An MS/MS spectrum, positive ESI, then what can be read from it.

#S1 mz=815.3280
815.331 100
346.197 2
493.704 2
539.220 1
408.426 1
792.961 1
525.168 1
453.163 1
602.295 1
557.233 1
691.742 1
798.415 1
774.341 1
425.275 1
Tentatively CC(O)CC(=O)OC(C)CC(=O)OC(C)CC(=O)OC(C)CC(=O)OC(C)CC(=O)OC(C)CC(=O)OC(C)CC(=O)OC(C)CC(=O)OC(C)CC(=O)O (C36H56O19, [M+Na]+). Another ion of the same compound would help confirm this. tR 8.1 min.

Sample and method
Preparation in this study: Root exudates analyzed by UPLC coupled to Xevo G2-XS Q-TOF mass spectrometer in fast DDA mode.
Run type: pooled QC
Project: CoverCrop RootExudates LCMS/MS DDA
Accession: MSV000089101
